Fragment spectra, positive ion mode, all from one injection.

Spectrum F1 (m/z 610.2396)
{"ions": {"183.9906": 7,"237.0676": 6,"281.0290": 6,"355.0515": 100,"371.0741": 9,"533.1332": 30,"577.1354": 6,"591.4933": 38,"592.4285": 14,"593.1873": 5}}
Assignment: Reads as siloxane background ion. A better scan would help confirm this. (p = 0.93). RT 2677 s.

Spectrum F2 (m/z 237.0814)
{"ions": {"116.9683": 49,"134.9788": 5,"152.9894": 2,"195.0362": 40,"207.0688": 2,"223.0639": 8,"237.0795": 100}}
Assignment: Reads as calcium adduct ion (CaC8H21O3S+). (p = 0.93). RT 2684 s.

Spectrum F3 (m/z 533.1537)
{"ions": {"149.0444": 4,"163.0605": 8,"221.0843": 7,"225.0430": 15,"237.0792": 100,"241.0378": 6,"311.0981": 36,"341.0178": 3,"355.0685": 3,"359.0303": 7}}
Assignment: Small ions: 163.0605 C6H11O5+. Candidate ion formulas, none certain: C20H29N4O11S+, score 0.17. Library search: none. RT 2687 s.

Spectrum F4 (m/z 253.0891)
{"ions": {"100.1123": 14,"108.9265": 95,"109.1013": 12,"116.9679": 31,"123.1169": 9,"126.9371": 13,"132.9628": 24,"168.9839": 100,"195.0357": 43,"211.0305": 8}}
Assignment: Small ions: 123.1169 C9H15+, 109.1013 C8H13+. No confident formula. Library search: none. RT 2701 s.

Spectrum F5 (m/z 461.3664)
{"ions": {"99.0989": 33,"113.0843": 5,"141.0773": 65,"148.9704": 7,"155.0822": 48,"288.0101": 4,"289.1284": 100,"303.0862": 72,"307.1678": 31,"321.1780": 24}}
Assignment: Small ions: 155.0822 C7H11N2O2+, 141.0773 C5H9N4O+. No confident formula. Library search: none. RT 2755 s.

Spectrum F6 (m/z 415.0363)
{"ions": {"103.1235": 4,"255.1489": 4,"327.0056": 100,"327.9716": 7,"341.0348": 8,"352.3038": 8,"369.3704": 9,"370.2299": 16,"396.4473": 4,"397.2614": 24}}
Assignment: Reads as inorganic or metal-containing ion. A better scan would help confirm this. (p = 0.78). RT 2787 s.

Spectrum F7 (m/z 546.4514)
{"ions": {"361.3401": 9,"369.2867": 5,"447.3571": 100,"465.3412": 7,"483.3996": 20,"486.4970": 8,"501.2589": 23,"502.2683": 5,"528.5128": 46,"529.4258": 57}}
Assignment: Mass differences fit NH3 to 529.4258. Tentative composition C34H60NO4+. Much of the strong signal is not assigned to this ion. RT 2801 s.

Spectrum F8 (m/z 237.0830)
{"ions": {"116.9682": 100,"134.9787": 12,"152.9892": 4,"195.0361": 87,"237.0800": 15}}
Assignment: Reads as calcium adduct ion (CaC8H21O3S+). (p = 0.93). RT 2809 s.

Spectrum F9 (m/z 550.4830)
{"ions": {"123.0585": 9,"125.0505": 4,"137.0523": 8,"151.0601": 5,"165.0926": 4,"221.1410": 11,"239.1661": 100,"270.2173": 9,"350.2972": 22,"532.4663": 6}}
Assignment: Candidate ion formulas, none certain: C34H64NO4+, score 0.15. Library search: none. RT 2814 s.

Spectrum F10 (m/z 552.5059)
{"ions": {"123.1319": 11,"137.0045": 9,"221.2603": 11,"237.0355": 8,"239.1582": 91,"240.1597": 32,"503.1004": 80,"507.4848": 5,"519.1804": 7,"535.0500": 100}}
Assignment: Tentative composition C35H67O4+. What was isolated is the M+1 isotope of that ion. RT 2815 s.

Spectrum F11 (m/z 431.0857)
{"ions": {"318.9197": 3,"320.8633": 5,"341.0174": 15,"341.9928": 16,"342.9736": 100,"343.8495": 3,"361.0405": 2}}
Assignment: Candidate ion formulas, none certain: C15H19N4O9S+, score 0.09. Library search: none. RT 2855 s.

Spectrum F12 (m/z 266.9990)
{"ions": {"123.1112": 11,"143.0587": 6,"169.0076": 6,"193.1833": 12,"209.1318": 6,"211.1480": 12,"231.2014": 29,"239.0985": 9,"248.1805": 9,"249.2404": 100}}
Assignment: Reads as inorganic or metal-containing ion. A better scan would help confirm this. (p = 0.78). RT 2856 s.

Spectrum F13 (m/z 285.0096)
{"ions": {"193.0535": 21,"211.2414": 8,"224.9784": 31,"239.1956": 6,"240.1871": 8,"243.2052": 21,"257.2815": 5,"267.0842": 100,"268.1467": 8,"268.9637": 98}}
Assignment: Reads as inorganic or metal-containing ion. A better scan would help confirm this. (p = 0.78). RT 2872 s.

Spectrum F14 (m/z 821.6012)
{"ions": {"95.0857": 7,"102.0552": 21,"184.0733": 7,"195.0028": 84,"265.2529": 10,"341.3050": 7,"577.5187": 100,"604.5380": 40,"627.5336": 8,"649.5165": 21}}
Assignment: Small ions: 102.0552 C4H8NO2+, 95.0857 C7H11+. No confident formula. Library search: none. RT 2906 s.

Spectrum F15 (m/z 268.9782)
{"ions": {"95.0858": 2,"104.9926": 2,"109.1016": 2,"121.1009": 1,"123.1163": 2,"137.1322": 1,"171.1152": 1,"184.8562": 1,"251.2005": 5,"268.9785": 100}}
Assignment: No confident formula. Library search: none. RT 2915 s.

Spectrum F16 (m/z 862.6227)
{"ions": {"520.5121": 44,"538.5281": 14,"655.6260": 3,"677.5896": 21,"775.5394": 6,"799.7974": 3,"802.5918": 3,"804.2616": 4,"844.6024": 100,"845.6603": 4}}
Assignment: Tentative composition C46H88NO13+. RT 2923 s.

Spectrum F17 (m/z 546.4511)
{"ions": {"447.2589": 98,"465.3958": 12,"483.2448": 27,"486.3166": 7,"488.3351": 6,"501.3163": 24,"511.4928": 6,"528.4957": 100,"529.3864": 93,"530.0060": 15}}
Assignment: Tentative composition C34H60NO4+. Much of the strong signal is not assigned to this ion. RT 2927 s.

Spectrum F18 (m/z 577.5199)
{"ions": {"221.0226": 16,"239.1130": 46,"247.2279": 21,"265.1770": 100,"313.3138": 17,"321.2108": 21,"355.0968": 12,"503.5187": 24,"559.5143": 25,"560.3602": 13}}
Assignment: Composition C37H69O4+; not identified further. A better scan would help confirm this. RT 2941 s.

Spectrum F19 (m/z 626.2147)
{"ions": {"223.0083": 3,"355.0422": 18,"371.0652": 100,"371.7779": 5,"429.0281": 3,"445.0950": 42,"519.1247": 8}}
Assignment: Reads as siloxane background ion. A better scan would help confirm this. (p = 0.93). RT 2953 s.

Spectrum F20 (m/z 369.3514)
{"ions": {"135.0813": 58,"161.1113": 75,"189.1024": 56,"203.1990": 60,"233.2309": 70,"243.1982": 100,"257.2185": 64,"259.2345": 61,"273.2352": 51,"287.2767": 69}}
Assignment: Composition C27H45+; not identified further. A better scan would help confirm this. Much of the strong signal is not assigned to this ion. RT 2971 s.

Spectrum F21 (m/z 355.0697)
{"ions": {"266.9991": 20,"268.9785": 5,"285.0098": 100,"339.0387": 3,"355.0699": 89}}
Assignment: Reads as siloxane background ion. (p = 0.95). RT 2972 s.

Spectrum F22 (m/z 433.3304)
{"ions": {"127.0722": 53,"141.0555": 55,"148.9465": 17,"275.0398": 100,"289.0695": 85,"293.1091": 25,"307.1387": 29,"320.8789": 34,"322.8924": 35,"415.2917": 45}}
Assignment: Tentative composition C27H45O4+. Much of the strong signal is not assigned to this ion. RT 2993 s.

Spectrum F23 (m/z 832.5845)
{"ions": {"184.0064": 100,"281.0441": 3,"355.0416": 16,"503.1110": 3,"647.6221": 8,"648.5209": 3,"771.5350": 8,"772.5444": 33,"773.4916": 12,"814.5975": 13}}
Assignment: Tentative composition C48H83NO8P+. (p = 0.60). RT 3056 s.

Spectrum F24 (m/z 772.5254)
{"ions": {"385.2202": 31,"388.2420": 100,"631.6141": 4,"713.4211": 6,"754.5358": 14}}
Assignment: Composition C45H75NO7P+; not identified further. A better scan would help confirm this. RT 3061 s.

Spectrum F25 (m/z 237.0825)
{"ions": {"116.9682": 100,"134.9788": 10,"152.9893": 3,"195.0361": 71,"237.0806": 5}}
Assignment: Reads as calcium adduct ion (CaC8H21O3S+). (p = 0.93). RT 3068 s.

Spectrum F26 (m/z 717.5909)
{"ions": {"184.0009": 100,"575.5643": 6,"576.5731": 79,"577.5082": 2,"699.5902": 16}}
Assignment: Mass differences fit C2H8NO4P to 576.5731. C40H82N2O6P+; most likely C40H81N2O6P as [M+H]+. No structure assigned. Likely class: Organic phosphoric acids and derivatives. (p = 0.81). RT 3123 s.

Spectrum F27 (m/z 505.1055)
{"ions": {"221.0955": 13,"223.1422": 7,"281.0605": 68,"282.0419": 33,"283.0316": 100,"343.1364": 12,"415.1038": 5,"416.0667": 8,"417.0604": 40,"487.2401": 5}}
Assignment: Reads as siloxane background ion. A better scan would help confirm this. (p = 0.93). RT 3147 s.

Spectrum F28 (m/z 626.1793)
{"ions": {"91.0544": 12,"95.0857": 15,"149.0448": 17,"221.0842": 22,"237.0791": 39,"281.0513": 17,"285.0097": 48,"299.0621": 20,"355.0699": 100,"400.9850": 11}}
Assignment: Small ions: 149.0448 C5H9O5+, 95.0857 C7H11+, 91.0544 C7H7+. No confident formula. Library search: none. RT 3188 s.

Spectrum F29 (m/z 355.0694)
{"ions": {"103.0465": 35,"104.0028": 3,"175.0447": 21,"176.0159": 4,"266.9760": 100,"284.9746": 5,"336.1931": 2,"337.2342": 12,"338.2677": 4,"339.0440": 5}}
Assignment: Reads as siloxane background ion. A better scan would help confirm this. (p = 0.93). RT 3201 s.

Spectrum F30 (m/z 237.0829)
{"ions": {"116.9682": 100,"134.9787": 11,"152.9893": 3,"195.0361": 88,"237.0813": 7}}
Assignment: Reads as calcium adduct ion (CaC8H21O3S+). (p = 0.93). RT 3215 s.

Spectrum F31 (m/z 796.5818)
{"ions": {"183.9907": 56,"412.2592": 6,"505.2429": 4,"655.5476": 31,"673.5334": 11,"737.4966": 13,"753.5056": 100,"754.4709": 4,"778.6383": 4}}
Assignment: Tentative composition C45H83NO8P+. A better scan would help confirm this. RT 3222 s.

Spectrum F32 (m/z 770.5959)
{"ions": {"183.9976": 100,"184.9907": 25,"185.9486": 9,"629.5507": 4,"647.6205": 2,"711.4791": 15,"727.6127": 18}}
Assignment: Tentative composition C44H83NO7P+. What was isolated is the M+2 isotope of that ion. RT 3264 s.

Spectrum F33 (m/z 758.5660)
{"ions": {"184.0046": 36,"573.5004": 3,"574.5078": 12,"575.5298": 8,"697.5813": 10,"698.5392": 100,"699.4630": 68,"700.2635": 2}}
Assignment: Tentative composition C42H81NO8P+. A better scan would help confirm this. Much of the strong signal is not assigned to this ion. RT 3287 s.

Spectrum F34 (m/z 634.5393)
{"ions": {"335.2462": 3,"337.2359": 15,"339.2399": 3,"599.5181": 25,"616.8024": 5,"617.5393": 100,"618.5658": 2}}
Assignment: Tentative composition C39H72NO5+. (p = 0.78). RT 3393 s.

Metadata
Organism or sample type: Mus musculus
MS platform: LTQ Orbitrap Velos Pro
Sample metadata: time: 4 days; method: lipidomics LC-MS/MS positive mode, LTQ Orbitrap Velos Pro; material: lung
Project: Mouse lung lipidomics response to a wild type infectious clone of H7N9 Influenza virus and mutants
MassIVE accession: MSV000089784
